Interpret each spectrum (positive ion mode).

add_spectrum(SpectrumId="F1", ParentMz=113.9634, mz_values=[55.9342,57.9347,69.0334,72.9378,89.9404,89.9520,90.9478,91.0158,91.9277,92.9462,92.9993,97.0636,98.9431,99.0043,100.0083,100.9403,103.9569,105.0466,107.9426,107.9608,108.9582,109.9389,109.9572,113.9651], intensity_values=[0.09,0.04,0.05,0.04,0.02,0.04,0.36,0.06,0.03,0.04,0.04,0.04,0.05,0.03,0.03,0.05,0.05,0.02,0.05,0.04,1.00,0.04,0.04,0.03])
Likely inorganic or metal-containing ion. (p = 0.80). Elutes at 689 s.

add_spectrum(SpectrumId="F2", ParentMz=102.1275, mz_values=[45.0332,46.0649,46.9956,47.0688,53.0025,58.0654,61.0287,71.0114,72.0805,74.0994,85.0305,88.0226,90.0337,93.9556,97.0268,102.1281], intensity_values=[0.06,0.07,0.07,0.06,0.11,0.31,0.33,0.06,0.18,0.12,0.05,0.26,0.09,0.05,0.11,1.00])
Ion formula probably C6H16N+. The call may need more than this one scan. Elutes at 689 s.

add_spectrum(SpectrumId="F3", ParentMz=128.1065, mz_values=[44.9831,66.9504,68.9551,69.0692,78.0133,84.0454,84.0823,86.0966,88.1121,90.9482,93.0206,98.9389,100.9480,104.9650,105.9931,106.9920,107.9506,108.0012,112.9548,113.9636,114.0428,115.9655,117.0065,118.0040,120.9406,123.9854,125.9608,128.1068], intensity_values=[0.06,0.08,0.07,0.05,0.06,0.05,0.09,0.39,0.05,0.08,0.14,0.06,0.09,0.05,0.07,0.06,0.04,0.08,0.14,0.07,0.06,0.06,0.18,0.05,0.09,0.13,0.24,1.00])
The ion is C7H14NO+. Elutes at 690 s.

add_spectrum(SpectrumId="F4", ParentMz=347.1107, mz_values=[91.0543,93.0322,95.0488,107.0502,109.0630,115.0540,119.0494,122.0325,127.0732,135.0427,136.0488,137.0605,138.0635,147.0437,148.0465,153.0550,163.0390,165.0550,170.9962,183.0647,210.0636,211.0052,217.0351,219.0764,251.0756,284.1447,345.0934,347.1128], intensity_values=[0.12,0.04,0.05,0.04,0.08,0.03,0.21,0.03,0.03,0.06,0.03,0.05,0.03,1.00,0.07,0.04,0.18,0.06,0.03,0.05,0.03,0.03,0.03,0.03,0.03,0.03,0.03,0.04], assignment=["C7H7+","","C6H7O+","","","","C8H7O+","","","","","C8H9O2+","","C9H7O2+","","","C9H7O3+ loss of C9H12O4","C9H9O3+ loss of C9H10O4","","C9H11O4+ loss of C9H8O3","","","","","","","","precursor"])
Ion formula probably C18H19O7+. (p = 0.86). Elutes at 692 s.

add_spectrum(SpectrumId="F5", ParentMz=507.1480, mz_values=[89.0385,91.0534,109.0649,119.0489,121.0282,121.0645,127.0373,135.0448,137.0604,145.0283,145.0478,147.0440,148.0495,150.9672,163.0391,164.0424,165.0539,183.0659,191.0694,216.9784,225.0551,259.0580,263.0878,297.0964,307.0850,327.0918,345.0975,507.1468], intensity_values=[0.03,0.09,0.04,0.25,0.04,0.05,0.07,0.12,0.16,0.10,0.06,0.53,0.06,0.05,1.00,0.13,0.07,0.07,0.07,0.05,0.04,0.04,0.04,0.06,0.04,0.05,0.06,0.06], assignment=["","C7H7+","","C8H7O+","","C8H9O+","","C8H7O2+","C8H9O2+","C9H5O2+","","C9H7O2+","","","C9H7O3+","","C9H9O3+","C9H11O4+","C11H11O3+","","","","","C14H17O7+","","C11H19O11+ loss of C13H8O","C18H17O7+ loss of C6H10O5","precursor"])
Ion C24H27O12+, likely [M+H]+ of C24H26O12; structure open. (p = 0.85). Elutes at 694 s.

add_spectrum(SpectrumId="F6", ParentMz=331.1162, mz_values=[91.0556,92.0584,93.0694,103.0538,107.0489,117.0340,119.0495,120.0520,121.0651,122.9717,134.0359,135.0438,137.0638,137.0952,137.1348,139.0753,147.0441,148.0466,148.9712,151.0746,163.0394,167.0719,206.9734,208.9879,241.0843,251.9736,252.9821,273.1109], intensity_values=[0.10,0.04,0.06,0.05,0.05,0.05,0.24,0.03,0.09,0.03,0.03,0.03,0.03,0.03,0.03,0.03,1.00,0.11,0.04,0.03,0.20,0.04,0.05,0.03,0.03,0.03,0.06,0.04], assignment=["","","C7H9+","C8H7+","C7H7O+","C8H5O+","C8H7O+","","C8H9O+","","","","","","","","C9H7O2+ loss of C9H12O4","","","","C9H7O3+ loss of C9H12O3","","","","","","",""])
Ion C18H19O6+, likely [M+H]+ of C18H18O6; structure open. (p = 0.79). Elutes at 697 s.
Chance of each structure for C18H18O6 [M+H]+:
- 0.33 O=C(C=Cc1ccc(O)cc1)OCC1=CC(O)C2C=COC(O)C12
- 0.67 none of these

add_spectrum(SpectrumId="F7", ParentMz=326.1012, mz_values=[91.0542,103.0554,106.0653,117.0334,119.0492,121.0279,130.0659,131.0724,134.0589,135.0435,145.0274,146.0601,147.0441,158.0603,162.0548,163.0391,164.0412,172.0383,190.0501,201.0925,204.0642,209.0819,222.0921,223.0964,250.0885,251.0921,263.0709,326.1019], intensity_values=[0.04,0.03,0.06,0.04,0.04,0.04,0.14,0.05,0.04,0.10,0.02,0.04,0.05,0.06,0.06,0.21,0.03,0.04,0.06,0.03,0.03,0.03,0.08,0.03,0.04,0.04,0.02,1.00], assignment=["C7H7+","","C7H8N+","C8H5O+","C8H7O+","C7H5O2+","C9H8N+ loss of C9H8O5","C9H9N+•","","C8H7O2+ loss of C10H9NO3","","C9H8NO+ loss of C9H8O4","C9H7O2+ loss of C9H9NO3","C10H8NO+ loss of C8H8O4","C9H8NO2+ loss of C9H8O3","C9H7O3+ loss of C9H9NO2","","","C10H8NO3+ loss of C8H8O2","","","","C15H12NO+ loss of C3H4O4","","","","C17H11O3+ loss of CH5NO2","precursor"])
Ion formula probably C18H16NO5+. (p = 0.90). Elutes at 701 s.

add_spectrum(SpectrumId="F8", ParentMz=523.1207, mz_values=[91.0532,93.0707,107.0490,109.0659,117.0336,119.0497,131.0487,135.0440,137.0593,139.0400,145.0273,147.0443,161.0567,163.0386,165.0553,183.0645,205.0643,211.0759,223.0750,233.0606,251.0692,267.0661,269.0807,277.0491,295.0600,313.0699,314.0738,341.0648], intensity_values=[0.04,0.05,0.05,0.08,0.04,0.12,0.05,0.09,0.16,0.04,0.06,0.29,0.05,1.00,0.23,0.10,0.04,0.06,0.12,0.09,0.04,0.04,0.14,0.05,0.20,0.25,0.11,0.04], assignment=["","C7H9+","C7H7O+","","C8H5O+","C8H7O+","C9H7O+","C8H7O2+","C8H9O2+","","","C9H7O2+","","C9H7O3+","C9H9O3+","C9H11O4+","","C14H11O2+","C15H11O2+","C16H9O2+","","C16H11O4+","C16H13O4+","C17H9O4+","C17H11O5+","C17H13O6+","","C18H13O7+ loss of C9H10O4"])
Ion C27H23O11+, likely [M+H]+ of C27H22O11; structure open. (p = 0.83). Elutes at 701 s.

add_spectrum(SpectrumId="F9", ParentMz=147.0439, mz_values=[65.0394,66.0219,72.0776,89.0392,90.0474,91.0541,92.0587,97.0062,99.0032,103.0557,104.9955,105.0450,106.0664,117.0568,118.0652,119.0490,120.0251,120.0526,120.9592,123.9626,123.9904,124.9889,133.9923,135.9666,140.0304,141.0119,144.0770,147.0444], intensity_values=[0.09,0.03,0.03,0.03,0.05,0.73,0.08,0.02,0.07,0.02,0.03,0.03,0.03,0.09,0.24,1.00,0.03,0.14,0.03,0.02,0.02,0.03,0.02,0.02,0.02,0.04,0.03,0.38], assignment=["C5H5+ loss of C4H2O2","","","","","C7H7+ loss of C2O2","","","","","","","","","","C8H7O+ loss of CO","","","","","","","","","","","","precursor"])
The ion is C9H7O2+. This scan alone may not settle the call. (p = 0.98). Elutes at 701 s.

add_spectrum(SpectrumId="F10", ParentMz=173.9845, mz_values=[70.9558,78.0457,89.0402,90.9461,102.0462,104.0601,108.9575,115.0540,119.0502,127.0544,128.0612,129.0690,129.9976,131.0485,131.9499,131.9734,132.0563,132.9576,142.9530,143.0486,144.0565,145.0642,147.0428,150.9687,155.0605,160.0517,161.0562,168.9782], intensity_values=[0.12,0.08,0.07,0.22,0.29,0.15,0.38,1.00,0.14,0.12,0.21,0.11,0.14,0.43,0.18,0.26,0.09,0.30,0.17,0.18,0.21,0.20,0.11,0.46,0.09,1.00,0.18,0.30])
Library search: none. No confident formula. Precursor loses C2H2O to 131.9734. Elutes at 706 s.

add_spectrum(SpectrumId="F11", ParentMz=183.0653, mz_values=[53.0388,57.0329,65.0384,71.0135,79.0538,81.0325,89.0384,91.0543,95.0493,97.0281,105.0462,107.0498,109.0650,118.9503,119.0483,120.0221,121.0279,123.0436,125.0602,135.0435,137.0278,137.0607,140.9501,141.0894,144.9770,153.0517,154.0626,165.0547], intensity_values=[0.11,0.10,0.14,0.11,0.20,0.16,0.10,1.00,0.56,0.14,0.32,0.12,0.69,0.11,0.40,0.10,0.11,0.21,0.26,0.35,0.12,0.21,0.12,0.11,0.11,0.15,0.18,0.17], assignment=["C4H5+ loss of C5H6O4","C3H5O+ loss of C6H6O3","C5H5+ loss of C4H6O4","C3H3O2+ loss of C6H8O2","C6H7+ loss of C3H4O4","","C7H5+ loss of C2H6O4","C7H7+ loss of C2H4O4","C6H7O+ loss of C3H4O3","C5H5O2+ loss of C4H6O2","","C7H7O+ loss of C2H4O3","C7H9O+ loss of C2H2O3","","C8H7O+ loss of CH2O2 + H2O","","C7H5O2+ loss of C2H6O2","C7H7O2+ loss of C2H4O2","C7H9O2+ loss of C2H2O2","C8H7O2+ loss of CH4O2","","C8H9O2+ loss of CH2O2","","","","","C8H10O3+•","C9H9O3+ loss of H2O"])
Ion formula probably C9H11O4+. The call may need more than this one scan. (p = 0.70). Elutes at 711 s.

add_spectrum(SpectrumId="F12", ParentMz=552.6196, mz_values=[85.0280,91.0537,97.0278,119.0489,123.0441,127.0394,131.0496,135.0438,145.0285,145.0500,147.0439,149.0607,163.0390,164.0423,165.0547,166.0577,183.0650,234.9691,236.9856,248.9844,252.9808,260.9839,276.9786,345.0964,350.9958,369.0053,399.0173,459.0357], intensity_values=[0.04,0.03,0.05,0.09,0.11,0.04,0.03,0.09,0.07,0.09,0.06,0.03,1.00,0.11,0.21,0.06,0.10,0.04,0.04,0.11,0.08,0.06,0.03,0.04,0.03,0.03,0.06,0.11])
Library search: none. No confident formula. By mass alone: 145.0500 C6H9O4+, 123.0441 C7H7O2+. Elutes at 711 s.

add_spectrum(SpectrumId="F13", ParentMz=401.1562, mz_values=[58.0659,99.0429,105.0339,107.0486,133.0449,133.9700,135.0438,137.0591,140.0692,147.0431,155.0346,163.0388,167.0696,168.0751,169.9731,187.0724,207.0658,211.0737,213.0431,217.0867,235.1082,268.0796,269.0298,273.1591,291.0647,323.1310,332.0888,401.1559], intensity_values=[0.05,0.05,0.08,0.05,0.06,0.10,0.09,0.05,0.05,0.10,0.05,0.14,0.18,0.09,0.06,0.06,0.05,0.06,0.08,0.07,0.07,0.05,0.06,0.06,0.05,0.07,0.06,1.00], assignment=["","","C7H5O+","C7H7O+","","","C8H7O2+","C8H9O2+","","C9H7O2+","C7H7O4+","C9H7O3+","C9H11O3+","","","C10H12NaO2+","C11H11O4+ loss of C9H15NaO3","C12H12NaO2+ loss of C8H14O5","","C13H13O3+ loss of C7H13NaO4","","","","","","","","precursor"])
Ion formula probably C20H26NaO7+. (p = 0.85). Elutes at 714 s.

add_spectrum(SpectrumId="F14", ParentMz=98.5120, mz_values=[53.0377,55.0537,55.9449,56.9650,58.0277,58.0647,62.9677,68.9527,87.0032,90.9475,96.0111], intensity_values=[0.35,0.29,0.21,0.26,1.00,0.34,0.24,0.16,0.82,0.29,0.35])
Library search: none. No confident formula. Elutes at 724 s.

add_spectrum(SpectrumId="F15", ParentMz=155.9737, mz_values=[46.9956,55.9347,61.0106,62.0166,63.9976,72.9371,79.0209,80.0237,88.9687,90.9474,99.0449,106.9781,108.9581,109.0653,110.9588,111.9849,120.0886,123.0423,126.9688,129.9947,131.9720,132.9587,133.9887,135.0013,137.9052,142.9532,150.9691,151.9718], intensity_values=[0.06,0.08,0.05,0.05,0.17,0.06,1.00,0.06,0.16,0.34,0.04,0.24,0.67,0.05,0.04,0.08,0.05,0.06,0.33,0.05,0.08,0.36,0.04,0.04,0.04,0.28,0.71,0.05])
Likely inorganic or metal-containing ion. (p = 0.80). Elutes at 724 s.

add_spectrum(SpectrumId="F16", ParentMz=79.0214, mz_values=[44.9789,46.0004,46.9949,61.0102,62.0205,62.9899,63.9976,65.0052,75.5357,79.0216], intensity_values=[0.99,0.05,1.00,0.20,0.05,0.14,0.77,0.04,0.04,0.43], assignment=["CHS+ loss of CH6O","","CH3S+ loss of CH4O","C2H5S+ loss of H2O","","CH3OS+ loss of CH4","","","","precursor"])
The ion is C2H7OS+. (p = 0.93). Elutes at 724 s.

add_spectrum(SpectrumId="F17", ParentMz=311.0905, mz_values=[65.0376,72.0153,89.0382,91.0544,93.0758,97.0293,111.0816,119.0488,127.0229,131.0496,145.0506,147.0436,148.0464,149.0588,149.1340,154.0762,163.0387,165.0704,169.1586,179.0798,181.0498,200.8683,207.0779,251.0714,291.0963,295.0606,309.0083,311.0898], intensity_values=[0.03,0.02,0.03,0.07,0.02,0.03,0.02,0.24,0.03,0.07,0.03,1.00,0.07,0.05,0.03,0.02,0.15,0.07,0.03,0.02,0.04,0.03,0.03,0.03,0.03,0.03,0.03,0.03], assignment=["","","","C7H7+","","","","C8H7O+ loss of C10H8O4","","C9H7O+ loss of C9H8O4","","C9H7O2+ loss of C9H8O3","","C9H9O2+ loss of C9H6O3","","","C9H7O3+ loss of C9H8O2","C13H9+ loss of C5H6O5","","","","","","","","","","precursor"])
Ion C18H15O5+, likely [M+H]+ of C18H14O5; structure open. (p = 0.80). Elutes at 725 s.

add_spectrum(SpectrumId="F18", ParentMz=389.1578, mz_values=[119.0484,137.0597,147.0438,149.0237,151.0399,163.0387,167.0700,175.0762,177.0550,181.0494,181.0639,189.0914,191.0870,219.0806,234.0681,235.0755,249.0914,269.0794,277.0874,278.0935,293.1170,309.1118,329.1414,339.1235,340.1248,357.1343,371.1494,389.1597], intensity_values=[0.29,0.46,0.25,0.27,0.24,0.75,0.48,0.22,0.33,0.27,0.26,0.24,0.27,0.23,0.23,0.29,0.26,0.27,0.31,0.30,0.33,0.48,0.23,0.32,0.31,0.30,1.00,0.22], assignment=["C8H7O+","C8H9O2+","C9H7O2+","C8H5O3+","C8H7O3+","C9H7O3+","C9H11O3+","C11H11O2+","C10H9O3+","C9H9O4+","C13H9O+","C12H13O2+","","","","","","","","C18H14O3+•","C19H17O3+ loss of C2H8O4","C19H17O4+ loss of C2H8O3","","C20H19O5+ loss of CH6O2","","C20H21O6+ loss of CH4O","C21H23O6+ loss of H2O","precursor"])
Tentatively Medioresil, COc1cc(C2OCC3C(c4cc(OC)c(O)c(OC)c4)OCC23)ccc1O or a related isomer (C21H24O7, [M+H]+). (p = 0.54). Elutes at 727 s.
Chance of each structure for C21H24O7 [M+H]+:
- 0.27 Medioresil, COc1cc(C2OCC3C(c4cc(OC)c(O)c(OC)c4)OCC23)ccc1O
- 0.15 Simulanol, COc1cc(C2Oc3c(OC)cc(C=CCO)cc3C2CO)cc(OC)c1O
- 0.04 COc1cc(C2Oc3c(OC)cc(C=CC(O)OC)cc3C2CO)ccc1O
- 0.54 none of these

add_spectrum(SpectrumId="F19", ParentMz=267.0860, mz_values=[67.0568,68.9975,89.0387,91.0532,95.0798,101.0228,103.0542,117.0342,119.0503,121.0652,123.0791,131.0493,135.0441,136.0481,147.0438,149.0591,150.0609,161.0628,167.0713,173.0598,175.0395,176.0418,177.0700,189.0544,205.0494,207.0623,217.0146,217.0489], intensity_values=[0.08,0.16,0.09,0.15,0.08,1.00,0.20,0.11,0.20,0.10,0.08,0.22,0.67,0.08,0.34,0.40,0.08,0.13,0.09,0.09,0.81,0.14,0.08,0.41,0.13,0.09,0.08,0.20], assignment=["","C3HO2+ loss of C10H14O4","C7H5+ loss of C6H10O6","","","C4H5O3+ loss of C9H10O3","C8H7+ loss of C5H8O6","C8H5O+ loss of C5H10O5","","C8H9O+ loss of C5H6O5","","C9H7O+ loss of C4H8O5","C8H7O2+ loss of C5H8O4","","C9H7O2+ loss of C4H8O4","C9H9O2+ loss of C4H6O4","","","C9H11O3+ loss of C4H4O3","C11H9O2+ loss of C2H6O4","C10H7O3+ loss of C3H8O3","","","C11H9O3+ loss of C2H6O3","C11H9O4+ loss of C2H6O2","","","C12H9O4+ loss of CH6O2"])
Ion formula probably C13H15O6+. (p = 0.67). Elutes at 728 s.

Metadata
Sample origin: Stereospermum acuminatissimum
Study design: Dereplication of iridoid-type compounds in an extract of Stereospermum acuminatissimum using GNPS molecular networking.
Title: extraction of irridoids from stereospermum genus.
Accession: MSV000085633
